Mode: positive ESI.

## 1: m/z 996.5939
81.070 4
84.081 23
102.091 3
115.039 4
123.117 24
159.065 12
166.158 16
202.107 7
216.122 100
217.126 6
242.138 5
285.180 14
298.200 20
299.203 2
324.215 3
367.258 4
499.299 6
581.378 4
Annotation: Low-mass fragments fit 166.158 C11H20N+, 84.081 C5H10N+. RT = 80 s

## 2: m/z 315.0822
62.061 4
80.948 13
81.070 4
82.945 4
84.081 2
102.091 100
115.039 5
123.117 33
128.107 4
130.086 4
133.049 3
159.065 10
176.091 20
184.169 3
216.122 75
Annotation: Ion formula probably C12H20KO7+. This ion alone may not settle the call. RT = 83 s

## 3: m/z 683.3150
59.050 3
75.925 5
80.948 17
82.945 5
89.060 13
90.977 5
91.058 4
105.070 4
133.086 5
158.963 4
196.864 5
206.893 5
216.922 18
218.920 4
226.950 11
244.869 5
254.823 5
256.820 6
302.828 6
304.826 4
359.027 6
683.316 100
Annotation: Ion formula probably C39H48NaO9+. This ion alone may not settle the call. RT = 85 s

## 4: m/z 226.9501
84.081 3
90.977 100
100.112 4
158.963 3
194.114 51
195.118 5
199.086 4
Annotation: Probably not a sample metabolite as such: salt cluster ion, C3H3O6Na4+. A better scan would help confirm this. Confidence 0.95. RT = 79 s

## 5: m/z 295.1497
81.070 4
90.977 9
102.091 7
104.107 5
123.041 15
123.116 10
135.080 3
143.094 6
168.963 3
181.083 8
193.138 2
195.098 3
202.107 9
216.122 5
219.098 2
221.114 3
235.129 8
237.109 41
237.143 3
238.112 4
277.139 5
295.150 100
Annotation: Neutral losses: H2O to 277.139, C2H4O2 to 235.129. Low-mass fragments fit 104.107 C5H14NO+, 102.091 C5H12NO+, 81.070 C6H9+. RT = 79 s

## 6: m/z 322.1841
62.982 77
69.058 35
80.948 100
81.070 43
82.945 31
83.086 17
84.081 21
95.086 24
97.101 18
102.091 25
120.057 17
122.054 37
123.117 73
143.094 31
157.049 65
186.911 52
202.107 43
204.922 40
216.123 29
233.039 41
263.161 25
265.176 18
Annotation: Ion formula probably C14H28NO7+. This spectrum alone may not be enough to confirm it. Confidence 0.51. RT = 84 s.
Peak formulas, by exact mass: 81.070: C6H9+; 83.086: C6H11+; 95.086: C7H11+; 97.101: C7H13+; 120.057: C8H8O+•; 157.049: C7H9O4+; 202.107: C9H16NO4+; 216.123: C10H18NO4+

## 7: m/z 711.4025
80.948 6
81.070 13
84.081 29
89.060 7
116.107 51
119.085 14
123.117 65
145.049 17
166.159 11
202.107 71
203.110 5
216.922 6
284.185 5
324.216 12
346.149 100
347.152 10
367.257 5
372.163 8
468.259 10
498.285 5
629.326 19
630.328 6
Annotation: Low-mass fragments fit 166.159 C11H20N+, 119.085 C9H11+, 116.107 C6H14NO+, 89.060 C4H9O2+, 84.081 C5H10N+, 81.070 C6H9+. Formula candidates: C36H59N2O12+ 0.21. RT = 84 s

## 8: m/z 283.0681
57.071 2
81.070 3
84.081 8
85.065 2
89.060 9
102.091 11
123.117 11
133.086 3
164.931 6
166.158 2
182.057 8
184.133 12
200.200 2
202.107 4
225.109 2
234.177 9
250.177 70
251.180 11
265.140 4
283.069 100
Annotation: Low-mass fragments fit 102.091 C5H12NO+, 89.060 C4H9O2+, 84.081 C5H10N+. RT = 80 s

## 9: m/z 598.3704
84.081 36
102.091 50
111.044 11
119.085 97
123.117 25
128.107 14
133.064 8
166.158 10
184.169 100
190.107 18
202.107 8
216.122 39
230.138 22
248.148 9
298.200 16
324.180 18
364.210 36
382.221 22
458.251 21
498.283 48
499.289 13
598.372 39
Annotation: Formula candidates: C35H52NO7+ 0.50. Under C35H52NO7+: assigned ions: 498.283 C29H40NO6+, 458.251 C26H36NO6+, 382.221 C20H32NO6+, 364.210 C20H30NO5+, 324.180 C17H26NO5+, 298.200 C16H28NO4+, 230.138 C11H20NO4+, 216.122 C10H18NO4+, 202.107 C9H16NO4+, 190.107 C8H16NO4+, 184.169 C11H22NO+, 166.158 C11H20N+, 133.064 C9H9O+, 128.107 C7H14NO+, 119.085 C9H11+, 111.044 C6H7O2+, 102.091 C5H12NO+, 84.081 C5H10N+. RT = 81 s

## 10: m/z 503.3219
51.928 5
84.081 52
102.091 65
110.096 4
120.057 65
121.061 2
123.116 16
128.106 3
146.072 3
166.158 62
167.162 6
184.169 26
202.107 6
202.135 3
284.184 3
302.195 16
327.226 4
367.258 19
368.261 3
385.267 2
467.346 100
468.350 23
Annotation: Neutral losses: HCl to 467.346. Low-mass fragments fit 166.158 C11H20N+, 102.091 C5H12NO+, 84.081 C5H10N+. RT = 86 s

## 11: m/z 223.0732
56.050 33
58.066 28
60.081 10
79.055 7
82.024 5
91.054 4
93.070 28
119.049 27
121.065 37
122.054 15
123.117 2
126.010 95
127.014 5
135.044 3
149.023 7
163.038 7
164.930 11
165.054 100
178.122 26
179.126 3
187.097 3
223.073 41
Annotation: Low-mass fragments fit 121.065 C8H9O+, 93.070 C7H9+, 79.055 C6H7+, 58.066 C3H8N+, 56.050 C3H6N+. RT = 79 s

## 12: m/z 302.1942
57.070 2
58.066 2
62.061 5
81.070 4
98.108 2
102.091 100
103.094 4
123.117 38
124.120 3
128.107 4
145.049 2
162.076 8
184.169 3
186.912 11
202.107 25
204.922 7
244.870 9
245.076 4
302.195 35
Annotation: Tentatively CC1(C)CC(OC(=O)CCC(=O)O)CC(C)(C)N1CCO or a related isomer (C15H27NO5, [M+H]+). Confidence 0.50. RT = 85 s.
Peak formulas, by exact mass: 62.061: C2H8NO+; 81.070: C6H9+; 102.091: C5H12NO+; 128.107: C7H14NO+; 162.076: C6H12NO4+; 202.107: C9H16NO4+; 302.195: C15H28NO5+ precursor
Candidates for C15H27NO5 [M+H]+, with the chance of each: 30% CC1(C)CC(O)CC(C)(C)N1CCOC(=O)CCC(=O)O; 30% CC1(C)CC(OC(=O)CCC(=O)O)CC(C)(C)N1CCO; 40% something else

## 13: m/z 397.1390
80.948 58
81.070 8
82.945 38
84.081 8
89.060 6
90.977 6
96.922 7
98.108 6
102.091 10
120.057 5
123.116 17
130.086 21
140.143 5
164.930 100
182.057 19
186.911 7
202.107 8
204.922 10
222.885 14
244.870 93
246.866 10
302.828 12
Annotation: Ion formula probably C21H26KO5+. This ion alone may not settle the call. Some main peaks are unassigned, so the spectrum may be mixed. RT = 84 s

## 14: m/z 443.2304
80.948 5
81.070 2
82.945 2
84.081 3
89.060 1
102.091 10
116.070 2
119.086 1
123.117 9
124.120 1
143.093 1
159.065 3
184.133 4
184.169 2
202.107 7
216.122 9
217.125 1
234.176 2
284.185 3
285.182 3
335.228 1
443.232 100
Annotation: Low-mass fragments fit 119.086 C9H11+, 116.070 C5H10NO2+, 102.091 C5H12NO+, 89.060 C4H9O2+, 84.081 C5H10N+, 81.070 C6H9+. Formula candidates: C20H35N4O5S+ 0.09. RT = 81 s

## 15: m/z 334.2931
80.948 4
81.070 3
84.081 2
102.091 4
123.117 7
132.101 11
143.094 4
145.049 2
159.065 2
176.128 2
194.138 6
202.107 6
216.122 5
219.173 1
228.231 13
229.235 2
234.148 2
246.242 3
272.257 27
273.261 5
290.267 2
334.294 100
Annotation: Ion formula probably C18H40NO4+. Confidence 0.66. RT = 83 s.
Peak formulas, by exact mass: 81.070: C6H9+; 84.081: C5H10N+; 102.091: C5H12NO+; 132.101: C6H14NO2+; 176.128: C8H18NO3+; 194.138: C8H20NO4+; 228.231: C14H30NO+; 246.242: C14H32NO2+ (C4H8O2 lost); 272.257: C16H34NO2+ (C2H6O2 lost); 334.294: C18H40NO4+ precursor
Candidates for C18H40NO4 [M]+, with the chance of each: 12% CCCCCCCCCC[N+](CCO)(CCO)CCOCCO (in silico); 88% something else

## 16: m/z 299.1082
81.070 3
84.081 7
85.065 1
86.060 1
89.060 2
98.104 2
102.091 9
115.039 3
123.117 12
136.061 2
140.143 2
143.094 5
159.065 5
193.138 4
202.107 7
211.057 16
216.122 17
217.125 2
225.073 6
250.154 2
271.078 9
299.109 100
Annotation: Neutral losses: C2H4 to 271.078. Low-mass fragments fit 89.060 C4H9O2+, 86.060 C4H8NO+, 85.065 C5H9O+, 84.081 C5H10N+, 81.070 C6H9+. RT = 80 s

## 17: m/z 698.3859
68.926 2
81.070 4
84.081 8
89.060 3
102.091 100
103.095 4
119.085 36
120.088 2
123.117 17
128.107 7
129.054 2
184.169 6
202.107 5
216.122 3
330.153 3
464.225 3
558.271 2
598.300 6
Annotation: Low-mass fragments fit 128.107 C7H14NO+, 119.085 C9H11+, 102.091 C5H12NO+, 84.081 C5H10N+. Formula candidates: C39H56NO10+ 0.23. RT = 81 s

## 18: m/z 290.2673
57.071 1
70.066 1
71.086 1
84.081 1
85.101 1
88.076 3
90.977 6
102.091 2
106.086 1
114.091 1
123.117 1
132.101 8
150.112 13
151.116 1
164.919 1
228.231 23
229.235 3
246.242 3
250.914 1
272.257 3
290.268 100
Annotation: Tentatively decyl-tris(2-hydroxyethyl)azanium, CCCCCCCCCC[N+](CCO)(CCO)CCO or a related isomer (C16H36NO3, [M]+). Confidence 0.53. RT = 82 s.
Peak formulas, by exact mass: 88.076: C4H10NO+; 102.091: C5H12NO+; 114.091: C6H12NO+; 132.101: C6H14NO2+; 150.112: C6H16NO3+; 228.231: C14H30NO+ (C2H6O2 lost); 246.242: C14H32NO2+ (C2H4O lost); 272.257: C16H34NO2+ (H2O lost); 290.268: C16H36NO3+ precursor
Candidates for C16H36NO3 [M]+, with the chance of each: 53% decyl-tris(2-hydroxyethyl)azanium, CCCCCCCCCC[N+](CCO)(CCO)CCO; 47% something else

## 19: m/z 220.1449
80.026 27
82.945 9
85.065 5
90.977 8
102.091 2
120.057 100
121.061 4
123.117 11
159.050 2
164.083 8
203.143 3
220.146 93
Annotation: Likely formula C11H22ClNO ([M+H]+, ion C11H23ClNO+). Confidence 0.78. RT = 81 s.
Peak formulas, by exact mass: 80.026: C2H7ClN+; 85.065: C5H9O+; 120.057: C5H11ClN+; 164.083: C7H15ClNO+ (C4H8 lost); 220.146: C11H23ClNO+ precursor
Candidates for C11H22ClNO [M+H]+, with the chance of each: 18% CC1(C)CC(O)CC(C)(C)N1CCCl (in silico); 82% something else

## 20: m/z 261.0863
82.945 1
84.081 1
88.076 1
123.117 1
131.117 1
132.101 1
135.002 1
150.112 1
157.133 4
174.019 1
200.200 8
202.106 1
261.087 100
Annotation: Ion formula probably C8H18N2NaO4S+. Confidence 0.84. RT = 80 s.
Peak formulas, by exact mass: 84.081: C5H10N+; 88.076: C4H10NO+; 131.117: C6H15N2O+; 132.101: C6H14NO2+; 150.112: C6H16NO3+; 157.133: C8H17N2O+; 174.019: C4H9NNaO3S+ (C4H9NO lost); 261.087: C8H18N2NaO4S+ precursor

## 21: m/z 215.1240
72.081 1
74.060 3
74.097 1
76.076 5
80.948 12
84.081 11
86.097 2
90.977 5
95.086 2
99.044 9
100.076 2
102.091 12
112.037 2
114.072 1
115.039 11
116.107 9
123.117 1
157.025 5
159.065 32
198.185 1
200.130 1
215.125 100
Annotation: Low-mass fragments fit 76.076 C3H10NO+. RT = 80 s

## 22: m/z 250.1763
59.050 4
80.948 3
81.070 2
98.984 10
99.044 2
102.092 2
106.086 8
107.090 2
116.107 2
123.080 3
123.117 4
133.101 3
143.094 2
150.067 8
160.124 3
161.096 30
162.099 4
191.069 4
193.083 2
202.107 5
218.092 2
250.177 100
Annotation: The ion is C13H25NNaO2+. This ion alone may not settle the call. RT = 82 s

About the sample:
Species: Mus musculus
Mass spectrometer: Q Exactive Plus
Study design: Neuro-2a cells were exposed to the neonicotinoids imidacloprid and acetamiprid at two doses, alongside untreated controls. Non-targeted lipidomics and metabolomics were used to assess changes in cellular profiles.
Material: cells
Treatment: acetamiprid
Strain: Neuro-2a
Data set: Integrated non-targeted lipidomics and metabolomics analyses for fluctuations of neonicotinoids imidacloprid and acetamiprid on Neuro-2a cells
